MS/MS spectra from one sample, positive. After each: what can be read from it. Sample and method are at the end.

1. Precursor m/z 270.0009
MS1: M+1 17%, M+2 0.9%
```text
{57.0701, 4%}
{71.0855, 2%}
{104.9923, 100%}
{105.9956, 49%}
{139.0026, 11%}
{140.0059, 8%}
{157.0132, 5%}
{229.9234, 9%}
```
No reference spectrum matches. Ranked ion formulas (unconfirmed): C7H13NO4PS2+ (score 0.08, explains 82%). Observed at 22.4 min.

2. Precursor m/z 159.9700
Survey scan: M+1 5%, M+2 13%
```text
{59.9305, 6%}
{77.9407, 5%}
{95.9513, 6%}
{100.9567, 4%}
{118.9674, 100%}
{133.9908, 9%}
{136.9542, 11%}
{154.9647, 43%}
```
Likely inorganic or metal-containing ion. Observed at 22.3 min.

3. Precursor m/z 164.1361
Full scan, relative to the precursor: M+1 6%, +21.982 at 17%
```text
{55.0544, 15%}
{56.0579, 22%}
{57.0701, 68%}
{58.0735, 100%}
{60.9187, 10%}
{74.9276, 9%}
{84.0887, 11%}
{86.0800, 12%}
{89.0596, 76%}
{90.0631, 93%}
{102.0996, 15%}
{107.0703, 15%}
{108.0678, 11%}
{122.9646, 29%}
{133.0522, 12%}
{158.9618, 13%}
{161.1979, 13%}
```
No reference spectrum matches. No confident formula. Observed at 22.2 min.

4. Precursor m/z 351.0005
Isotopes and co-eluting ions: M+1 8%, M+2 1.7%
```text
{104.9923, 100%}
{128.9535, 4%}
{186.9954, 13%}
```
Probably not a sample metabolite as such: salt cluster ion, C8H12O8Na5+. Observed at 22.2 min.

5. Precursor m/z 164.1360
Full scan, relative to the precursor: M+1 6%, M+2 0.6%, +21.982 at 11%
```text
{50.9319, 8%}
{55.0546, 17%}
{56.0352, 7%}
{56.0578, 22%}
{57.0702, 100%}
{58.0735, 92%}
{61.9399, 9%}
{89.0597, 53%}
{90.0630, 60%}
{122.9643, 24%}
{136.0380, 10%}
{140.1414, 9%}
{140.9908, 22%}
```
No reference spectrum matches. No confident formula. Observed at 22.5 min.

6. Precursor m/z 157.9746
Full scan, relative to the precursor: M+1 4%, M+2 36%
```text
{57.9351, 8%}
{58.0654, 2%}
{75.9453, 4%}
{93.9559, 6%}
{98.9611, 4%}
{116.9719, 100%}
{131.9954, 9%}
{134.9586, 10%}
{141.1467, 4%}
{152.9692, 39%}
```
Likely inorganic or metal-containing ion. Observed at 22.5 min.

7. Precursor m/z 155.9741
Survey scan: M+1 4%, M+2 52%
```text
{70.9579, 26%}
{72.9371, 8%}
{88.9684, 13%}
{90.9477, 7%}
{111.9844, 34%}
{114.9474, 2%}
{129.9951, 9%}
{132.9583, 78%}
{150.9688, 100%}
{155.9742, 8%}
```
Likely inorganic or metal-containing ion. Observed at 22.2 min.

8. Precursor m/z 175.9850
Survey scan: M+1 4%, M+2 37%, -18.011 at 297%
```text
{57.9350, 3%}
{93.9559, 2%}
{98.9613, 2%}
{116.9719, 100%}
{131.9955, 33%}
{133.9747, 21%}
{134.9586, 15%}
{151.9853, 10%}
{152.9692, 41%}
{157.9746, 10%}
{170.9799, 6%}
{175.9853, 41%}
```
Likely inorganic or metal-containing ion. Observed at 22.3 min.

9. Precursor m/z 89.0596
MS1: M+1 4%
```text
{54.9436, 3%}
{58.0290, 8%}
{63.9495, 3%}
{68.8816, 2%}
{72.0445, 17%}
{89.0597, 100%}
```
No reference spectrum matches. No confident formula. By mass alone: 58.0290 C2H4NO+. Observed at 22.2 min.

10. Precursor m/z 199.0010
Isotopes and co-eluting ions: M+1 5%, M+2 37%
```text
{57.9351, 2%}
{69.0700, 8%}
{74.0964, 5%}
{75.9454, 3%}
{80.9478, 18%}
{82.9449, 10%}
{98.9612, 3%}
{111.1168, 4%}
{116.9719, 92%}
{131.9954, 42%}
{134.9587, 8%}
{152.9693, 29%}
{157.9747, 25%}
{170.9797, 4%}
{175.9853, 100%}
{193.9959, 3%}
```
Likely inorganic or metal-containing ion. Observed at 22.5 min.

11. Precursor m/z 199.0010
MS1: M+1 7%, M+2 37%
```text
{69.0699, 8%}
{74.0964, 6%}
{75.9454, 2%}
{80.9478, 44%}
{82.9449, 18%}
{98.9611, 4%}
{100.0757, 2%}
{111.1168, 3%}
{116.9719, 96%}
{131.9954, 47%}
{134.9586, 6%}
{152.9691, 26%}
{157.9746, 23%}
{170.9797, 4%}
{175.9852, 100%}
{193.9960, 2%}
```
Likely inorganic or metal-containing ion. Observed at 22.2 min.

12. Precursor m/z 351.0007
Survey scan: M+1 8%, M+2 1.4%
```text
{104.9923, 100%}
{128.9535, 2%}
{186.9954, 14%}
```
Probably not a sample metabolite as such: salt cluster ion, C8H12O8Na5+. Observed at 22.1 min.

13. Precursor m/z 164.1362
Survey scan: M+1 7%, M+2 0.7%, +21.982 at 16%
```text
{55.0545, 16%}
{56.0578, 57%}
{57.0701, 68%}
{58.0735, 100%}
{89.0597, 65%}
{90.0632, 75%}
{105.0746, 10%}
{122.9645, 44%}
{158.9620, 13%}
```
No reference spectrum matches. No confident formula. Observed at 22.1 min.

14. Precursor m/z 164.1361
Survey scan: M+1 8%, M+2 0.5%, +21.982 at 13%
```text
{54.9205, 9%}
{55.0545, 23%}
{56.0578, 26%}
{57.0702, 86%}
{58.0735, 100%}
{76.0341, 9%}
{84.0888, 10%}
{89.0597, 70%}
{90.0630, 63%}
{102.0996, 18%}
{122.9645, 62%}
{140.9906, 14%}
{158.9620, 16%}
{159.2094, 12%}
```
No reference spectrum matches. No confident formula. Observed at 22.3 min.

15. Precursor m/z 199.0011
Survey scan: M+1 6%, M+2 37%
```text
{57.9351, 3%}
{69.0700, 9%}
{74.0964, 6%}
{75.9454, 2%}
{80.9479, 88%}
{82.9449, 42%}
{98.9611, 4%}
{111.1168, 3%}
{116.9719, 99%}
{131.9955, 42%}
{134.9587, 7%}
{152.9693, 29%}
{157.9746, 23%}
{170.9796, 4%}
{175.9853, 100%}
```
Likely inorganic or metal-containing ion. Observed at 22.1 min.

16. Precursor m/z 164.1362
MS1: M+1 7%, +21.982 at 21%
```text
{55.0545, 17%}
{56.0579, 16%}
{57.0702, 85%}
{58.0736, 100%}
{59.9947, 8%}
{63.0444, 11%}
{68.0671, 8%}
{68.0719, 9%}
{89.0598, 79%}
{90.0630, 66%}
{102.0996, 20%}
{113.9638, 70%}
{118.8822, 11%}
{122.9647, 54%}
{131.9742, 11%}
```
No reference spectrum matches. No confident formula. Observed at 22.0 min.

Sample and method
Mass spectrometer: Thermo Exactive Plus Orbitrap
Method: HILIC, positive mode
Run type: blank
Data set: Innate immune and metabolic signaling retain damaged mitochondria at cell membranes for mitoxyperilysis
